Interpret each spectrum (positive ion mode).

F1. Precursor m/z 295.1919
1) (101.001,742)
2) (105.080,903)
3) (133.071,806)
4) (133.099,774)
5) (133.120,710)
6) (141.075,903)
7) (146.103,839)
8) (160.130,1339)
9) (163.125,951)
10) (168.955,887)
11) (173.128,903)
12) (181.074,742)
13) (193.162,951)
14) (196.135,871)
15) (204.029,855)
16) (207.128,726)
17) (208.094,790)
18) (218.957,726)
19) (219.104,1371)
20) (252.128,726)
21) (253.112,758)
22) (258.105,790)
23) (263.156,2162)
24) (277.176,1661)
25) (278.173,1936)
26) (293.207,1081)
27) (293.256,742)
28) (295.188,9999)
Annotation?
Tentative composition C17H27O4+. This scan alone may not settle the call. RT = 3.7 min

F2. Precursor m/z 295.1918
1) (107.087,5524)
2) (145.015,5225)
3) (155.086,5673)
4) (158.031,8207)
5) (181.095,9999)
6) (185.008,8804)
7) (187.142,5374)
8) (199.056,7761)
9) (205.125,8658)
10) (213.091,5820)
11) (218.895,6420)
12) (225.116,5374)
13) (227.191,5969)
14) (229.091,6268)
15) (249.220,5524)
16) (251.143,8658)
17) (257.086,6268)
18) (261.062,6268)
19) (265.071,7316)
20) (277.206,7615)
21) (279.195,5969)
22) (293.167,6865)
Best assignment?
Tentative composition C17H27O4+. This scan alone may not settle the call. RT = 4.2 min

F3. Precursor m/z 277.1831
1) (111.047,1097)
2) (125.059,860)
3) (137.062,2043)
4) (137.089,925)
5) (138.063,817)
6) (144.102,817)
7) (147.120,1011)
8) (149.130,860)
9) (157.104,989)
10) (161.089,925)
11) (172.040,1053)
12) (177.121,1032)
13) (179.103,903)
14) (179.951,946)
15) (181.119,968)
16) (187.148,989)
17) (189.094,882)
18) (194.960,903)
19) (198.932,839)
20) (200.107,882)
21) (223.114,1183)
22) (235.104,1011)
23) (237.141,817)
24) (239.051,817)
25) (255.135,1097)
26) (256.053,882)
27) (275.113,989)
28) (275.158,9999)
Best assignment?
Tentative composition C17H25O3+. This scan alone may not settle the call. Much of the strong signal is not assigned to this ion. RT = 4.8 min

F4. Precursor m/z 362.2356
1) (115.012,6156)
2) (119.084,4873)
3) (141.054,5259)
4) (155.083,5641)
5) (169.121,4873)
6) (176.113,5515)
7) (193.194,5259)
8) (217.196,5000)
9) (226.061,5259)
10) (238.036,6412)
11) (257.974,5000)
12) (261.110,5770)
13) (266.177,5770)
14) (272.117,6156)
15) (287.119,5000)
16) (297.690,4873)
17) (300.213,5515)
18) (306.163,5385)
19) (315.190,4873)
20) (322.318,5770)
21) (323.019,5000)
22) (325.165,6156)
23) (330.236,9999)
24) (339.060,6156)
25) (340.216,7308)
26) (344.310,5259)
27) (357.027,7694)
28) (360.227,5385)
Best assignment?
Tentative composition C21H32NO4+. This scan alone may not settle the call. RT = 5.0 min

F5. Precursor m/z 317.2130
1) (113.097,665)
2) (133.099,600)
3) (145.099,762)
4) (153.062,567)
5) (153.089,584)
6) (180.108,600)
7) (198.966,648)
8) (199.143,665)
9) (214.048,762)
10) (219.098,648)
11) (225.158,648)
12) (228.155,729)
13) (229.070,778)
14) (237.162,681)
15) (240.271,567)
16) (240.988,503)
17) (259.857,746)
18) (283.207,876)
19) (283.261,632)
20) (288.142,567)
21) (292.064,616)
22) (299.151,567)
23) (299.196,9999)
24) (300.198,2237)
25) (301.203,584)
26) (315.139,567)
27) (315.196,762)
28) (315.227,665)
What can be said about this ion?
Tentative composition C20H29O3+. This scan alone may not settle the call. RT = 5.2 min

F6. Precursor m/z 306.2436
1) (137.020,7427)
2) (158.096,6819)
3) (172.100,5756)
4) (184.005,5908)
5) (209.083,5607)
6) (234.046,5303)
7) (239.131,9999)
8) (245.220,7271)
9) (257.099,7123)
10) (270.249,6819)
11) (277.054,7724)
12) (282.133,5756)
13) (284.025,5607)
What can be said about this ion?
Tentative composition C17H33NNaO2+. Another ion of the same compound would help confirm this. RT = 5.4 min

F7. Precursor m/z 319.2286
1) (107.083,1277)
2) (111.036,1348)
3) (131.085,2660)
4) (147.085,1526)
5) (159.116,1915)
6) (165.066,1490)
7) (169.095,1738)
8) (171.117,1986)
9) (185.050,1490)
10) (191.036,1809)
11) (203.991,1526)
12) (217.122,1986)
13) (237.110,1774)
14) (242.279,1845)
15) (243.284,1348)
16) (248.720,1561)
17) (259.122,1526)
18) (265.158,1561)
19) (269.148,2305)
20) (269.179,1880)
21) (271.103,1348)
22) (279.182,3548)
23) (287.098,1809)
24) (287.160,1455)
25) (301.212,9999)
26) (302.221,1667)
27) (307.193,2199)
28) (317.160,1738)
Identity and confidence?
Tentative composition C20H31O3+. This scan alone may not settle the call. RT = 5.8 min

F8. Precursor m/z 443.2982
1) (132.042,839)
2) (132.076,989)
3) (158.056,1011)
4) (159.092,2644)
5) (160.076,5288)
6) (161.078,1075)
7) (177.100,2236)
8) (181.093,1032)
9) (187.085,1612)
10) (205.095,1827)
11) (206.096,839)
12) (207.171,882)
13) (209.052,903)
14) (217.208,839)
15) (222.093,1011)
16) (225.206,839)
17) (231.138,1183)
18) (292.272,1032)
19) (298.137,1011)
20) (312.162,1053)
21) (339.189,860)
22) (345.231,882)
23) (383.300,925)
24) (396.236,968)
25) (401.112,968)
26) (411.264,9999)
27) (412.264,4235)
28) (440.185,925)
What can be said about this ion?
Tentative composition C22H44NaO7+. Another ion of the same compound would help confirm this. Much of the strong signal is not assigned to this ion. RT = 6.2 min

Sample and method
Species: Cyanobacteria
Acquired on: maXis
Preparation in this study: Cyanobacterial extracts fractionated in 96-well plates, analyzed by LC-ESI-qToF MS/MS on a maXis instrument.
Method: LC-ESI-qToF MS/MS, maXis
Study: Cyanobacteria
Accession: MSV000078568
